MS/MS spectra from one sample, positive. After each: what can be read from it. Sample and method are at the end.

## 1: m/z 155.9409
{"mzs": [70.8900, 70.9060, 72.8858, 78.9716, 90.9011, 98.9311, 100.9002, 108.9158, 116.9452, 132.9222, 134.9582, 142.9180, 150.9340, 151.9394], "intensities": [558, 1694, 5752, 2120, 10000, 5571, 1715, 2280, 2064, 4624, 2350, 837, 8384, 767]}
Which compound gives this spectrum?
Reads as inorganic or metal-containing ion. RT = 0.0 min

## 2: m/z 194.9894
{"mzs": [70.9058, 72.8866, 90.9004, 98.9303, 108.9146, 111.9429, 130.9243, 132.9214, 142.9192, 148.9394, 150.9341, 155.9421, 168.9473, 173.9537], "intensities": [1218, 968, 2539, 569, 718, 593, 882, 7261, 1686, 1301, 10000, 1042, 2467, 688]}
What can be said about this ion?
Reads as inorganic or metal-containing ion. RT = 0.0 min

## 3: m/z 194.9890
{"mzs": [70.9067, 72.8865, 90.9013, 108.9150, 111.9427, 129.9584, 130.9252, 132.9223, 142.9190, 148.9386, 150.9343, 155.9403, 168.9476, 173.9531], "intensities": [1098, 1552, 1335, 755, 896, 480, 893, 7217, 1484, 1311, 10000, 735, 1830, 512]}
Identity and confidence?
Reads as inorganic or metal-containing ion. RT = 0.1 min

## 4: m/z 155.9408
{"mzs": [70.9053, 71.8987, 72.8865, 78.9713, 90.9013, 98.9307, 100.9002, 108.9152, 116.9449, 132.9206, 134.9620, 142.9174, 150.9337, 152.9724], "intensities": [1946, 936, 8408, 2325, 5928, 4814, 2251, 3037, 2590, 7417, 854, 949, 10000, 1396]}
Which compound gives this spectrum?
Reads as inorganic or metal-containing ion. RT = 0.1 min

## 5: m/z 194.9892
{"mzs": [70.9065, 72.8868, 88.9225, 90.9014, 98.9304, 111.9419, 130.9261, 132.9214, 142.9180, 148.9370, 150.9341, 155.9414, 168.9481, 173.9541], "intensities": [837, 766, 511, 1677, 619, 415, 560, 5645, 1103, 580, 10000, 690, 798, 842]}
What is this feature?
Reads as inorganic or metal-containing ion. RT = 0.1 min

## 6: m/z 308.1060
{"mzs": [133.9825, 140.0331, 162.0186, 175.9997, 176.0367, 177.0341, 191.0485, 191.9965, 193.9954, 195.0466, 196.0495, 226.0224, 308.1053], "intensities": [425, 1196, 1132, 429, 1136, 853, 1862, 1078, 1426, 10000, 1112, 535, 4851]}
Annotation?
Unassigned. RT = 0.3 min

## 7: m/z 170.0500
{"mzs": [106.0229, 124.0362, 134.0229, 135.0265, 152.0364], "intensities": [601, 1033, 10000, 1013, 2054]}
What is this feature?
Probably not a sample metabolite as such: calcium adduct ion, CaC6H12NO2+. RT = 0.4 min

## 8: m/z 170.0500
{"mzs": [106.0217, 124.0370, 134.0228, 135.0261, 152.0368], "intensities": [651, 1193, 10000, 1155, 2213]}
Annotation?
Probably not a sample metabolite as such: calcium adduct ion, CaC6H12NO2+. RT = 0.5 min

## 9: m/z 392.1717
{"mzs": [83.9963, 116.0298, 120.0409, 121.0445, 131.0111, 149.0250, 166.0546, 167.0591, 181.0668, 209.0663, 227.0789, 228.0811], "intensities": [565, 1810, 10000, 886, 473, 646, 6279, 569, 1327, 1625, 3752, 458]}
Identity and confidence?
Best ion formula, uncertain: C20H26NO7+. RT = 0.6 min.
Peak assignments: 209.0663: C7H13O7+ loss of C13H13N

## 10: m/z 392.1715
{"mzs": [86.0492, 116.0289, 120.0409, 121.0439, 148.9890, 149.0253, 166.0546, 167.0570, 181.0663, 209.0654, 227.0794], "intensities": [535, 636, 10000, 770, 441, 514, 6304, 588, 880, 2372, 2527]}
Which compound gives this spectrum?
Best ion formula, uncertain: C20H26NO7+. RT = 0.6 min.
Peak assignments: 181.0663: C13H9O+; 209.0654: C7H13O7+ loss of C13H13N

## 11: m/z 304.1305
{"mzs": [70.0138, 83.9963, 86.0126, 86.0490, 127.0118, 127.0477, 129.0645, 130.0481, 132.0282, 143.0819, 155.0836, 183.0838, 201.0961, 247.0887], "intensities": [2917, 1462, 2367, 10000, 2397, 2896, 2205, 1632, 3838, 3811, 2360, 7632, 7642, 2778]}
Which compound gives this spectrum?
Not annotated. RT = 0.7 min

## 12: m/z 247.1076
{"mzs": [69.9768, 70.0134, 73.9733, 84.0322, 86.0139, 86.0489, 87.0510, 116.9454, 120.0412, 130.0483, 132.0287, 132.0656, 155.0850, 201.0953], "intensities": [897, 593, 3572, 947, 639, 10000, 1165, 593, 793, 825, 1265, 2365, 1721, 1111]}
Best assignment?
No annotation. RT = 0.7 min

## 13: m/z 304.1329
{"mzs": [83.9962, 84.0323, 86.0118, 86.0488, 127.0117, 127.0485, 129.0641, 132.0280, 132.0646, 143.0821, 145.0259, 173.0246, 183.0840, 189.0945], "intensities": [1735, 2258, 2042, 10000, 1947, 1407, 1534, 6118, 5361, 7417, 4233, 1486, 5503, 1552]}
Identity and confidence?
Candidate ion formulas, none certain: C12H22N3O4S+ (score 0.12, explains 72%). Small ions: 132.0646 C5H10NO3+. RT = 0.8 min

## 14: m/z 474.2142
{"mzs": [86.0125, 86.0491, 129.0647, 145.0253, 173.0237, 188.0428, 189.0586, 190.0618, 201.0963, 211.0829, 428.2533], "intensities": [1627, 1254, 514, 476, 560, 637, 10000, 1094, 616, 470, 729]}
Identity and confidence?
Best ion formula, uncertain: C25H32NO8+. RT = 0.8 min.
Peak assignments: 211.0829: C7H15O7+

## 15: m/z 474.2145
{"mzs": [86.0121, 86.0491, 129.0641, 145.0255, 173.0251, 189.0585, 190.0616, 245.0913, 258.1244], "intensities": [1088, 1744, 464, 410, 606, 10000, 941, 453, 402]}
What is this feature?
Best ion formula, uncertain: C25H32NO8+. RT = 0.9 min

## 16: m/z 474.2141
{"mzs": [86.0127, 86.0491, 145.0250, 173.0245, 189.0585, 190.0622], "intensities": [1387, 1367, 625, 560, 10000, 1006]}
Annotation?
Best ion formula, uncertain: C25H32NO8+. RT = 0.9 min

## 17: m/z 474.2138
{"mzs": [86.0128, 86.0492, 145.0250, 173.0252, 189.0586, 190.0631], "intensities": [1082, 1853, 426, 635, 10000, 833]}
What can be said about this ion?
Best ion formula, uncertain: C25H32NO8+. RT = 0.9 min

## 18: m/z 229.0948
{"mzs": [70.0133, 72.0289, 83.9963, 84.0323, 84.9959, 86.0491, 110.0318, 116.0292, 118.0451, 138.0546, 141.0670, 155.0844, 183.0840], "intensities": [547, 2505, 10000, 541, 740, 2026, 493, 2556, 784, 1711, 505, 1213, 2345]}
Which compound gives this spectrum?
Candidate ion formulas, none certain: C6H18N2O5P+ (score 0.48, explains 50%). RT = 1.0 min

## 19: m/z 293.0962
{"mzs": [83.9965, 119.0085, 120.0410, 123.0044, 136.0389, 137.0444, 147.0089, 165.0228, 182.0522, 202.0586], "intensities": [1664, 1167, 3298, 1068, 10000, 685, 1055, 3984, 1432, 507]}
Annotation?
No confident match or formula. RT = 1.0 min

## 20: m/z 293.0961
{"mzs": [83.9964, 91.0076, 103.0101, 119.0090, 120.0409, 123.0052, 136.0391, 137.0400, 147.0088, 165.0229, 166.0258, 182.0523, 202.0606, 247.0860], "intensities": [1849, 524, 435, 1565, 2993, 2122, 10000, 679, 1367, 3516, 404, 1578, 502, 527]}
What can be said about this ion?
No confident match or formula. RT = 1.0 min

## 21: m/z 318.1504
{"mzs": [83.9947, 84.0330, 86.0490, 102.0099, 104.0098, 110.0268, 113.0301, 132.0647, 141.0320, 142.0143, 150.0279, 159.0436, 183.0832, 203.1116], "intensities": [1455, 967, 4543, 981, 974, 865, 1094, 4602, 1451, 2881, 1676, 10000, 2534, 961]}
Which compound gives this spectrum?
Small ions: 142.0143 C5H4NO4+, 132.0647 C5H10NO3+. RT = 1.0 min

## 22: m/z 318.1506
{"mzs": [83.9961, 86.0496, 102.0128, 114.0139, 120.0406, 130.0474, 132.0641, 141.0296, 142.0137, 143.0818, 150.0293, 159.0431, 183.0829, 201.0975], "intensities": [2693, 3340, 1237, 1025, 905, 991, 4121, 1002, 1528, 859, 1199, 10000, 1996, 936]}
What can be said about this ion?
Small ions: 142.0137 C5H4NO4+, 132.0641 C5H10NO3+. RT = 1.1 min

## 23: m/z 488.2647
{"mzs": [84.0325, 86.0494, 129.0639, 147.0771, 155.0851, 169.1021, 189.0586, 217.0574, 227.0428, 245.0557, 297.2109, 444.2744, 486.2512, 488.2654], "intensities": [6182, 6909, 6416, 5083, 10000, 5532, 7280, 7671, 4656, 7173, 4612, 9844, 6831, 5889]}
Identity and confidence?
Precursor loses CO2 to 444.2744. Small ions: 169.1021 C13H13+. RT = 1.1 min

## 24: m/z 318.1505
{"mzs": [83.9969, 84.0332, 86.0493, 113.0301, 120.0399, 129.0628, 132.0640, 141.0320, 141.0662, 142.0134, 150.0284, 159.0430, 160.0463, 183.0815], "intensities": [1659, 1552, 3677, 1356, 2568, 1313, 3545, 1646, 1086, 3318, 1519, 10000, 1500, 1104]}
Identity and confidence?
Small ions: 142.0134 C5H4NO4+. RT = 1.1 min

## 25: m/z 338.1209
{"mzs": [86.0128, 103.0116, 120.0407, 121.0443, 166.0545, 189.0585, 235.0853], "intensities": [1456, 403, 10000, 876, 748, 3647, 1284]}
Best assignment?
Candidate ion formulas, none certain: C12H24N3O4S2+ (score 0.09, explains 83%). RT = 1.1 min

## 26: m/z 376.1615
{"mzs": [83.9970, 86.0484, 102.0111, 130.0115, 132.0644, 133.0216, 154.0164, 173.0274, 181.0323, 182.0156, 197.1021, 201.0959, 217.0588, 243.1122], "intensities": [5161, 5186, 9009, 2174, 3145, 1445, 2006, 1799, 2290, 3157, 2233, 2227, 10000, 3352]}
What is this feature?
Small ions: 132.0644 C5H10NO3+. RT = 1.1 min

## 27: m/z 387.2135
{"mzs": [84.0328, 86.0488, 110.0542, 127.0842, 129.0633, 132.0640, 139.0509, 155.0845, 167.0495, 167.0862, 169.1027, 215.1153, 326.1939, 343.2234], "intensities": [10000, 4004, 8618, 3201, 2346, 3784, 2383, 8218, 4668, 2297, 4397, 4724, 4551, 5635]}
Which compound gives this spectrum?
Precursor loses CO2 to 343.2234. RT = 1.2 min

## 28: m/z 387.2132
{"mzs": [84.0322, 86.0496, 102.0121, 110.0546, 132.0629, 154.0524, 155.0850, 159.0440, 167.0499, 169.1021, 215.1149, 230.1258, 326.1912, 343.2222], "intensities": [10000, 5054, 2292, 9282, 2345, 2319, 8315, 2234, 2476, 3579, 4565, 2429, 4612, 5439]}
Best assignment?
Precursor loses CO2 to 343.2222. Small ions: 169.1021 C13H13+. RT = 1.2 min

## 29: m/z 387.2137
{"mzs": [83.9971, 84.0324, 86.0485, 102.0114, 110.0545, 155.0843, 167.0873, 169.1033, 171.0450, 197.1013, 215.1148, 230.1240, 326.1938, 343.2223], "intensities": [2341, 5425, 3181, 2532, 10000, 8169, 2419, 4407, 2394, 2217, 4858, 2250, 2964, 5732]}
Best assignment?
Precursor loses CO2 to 343.2223. RT = 1.2 min

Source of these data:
Sample origin: Photobacterium galatheae
MS platform: impact HD
Preparation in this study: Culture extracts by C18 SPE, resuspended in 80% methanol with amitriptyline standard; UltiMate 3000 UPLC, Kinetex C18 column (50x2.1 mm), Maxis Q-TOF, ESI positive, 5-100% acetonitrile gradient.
Setting: growth temperature 28 C
Medium: DSMZ medium 1
Extract: water
Strain: DSM 100496
Dataset: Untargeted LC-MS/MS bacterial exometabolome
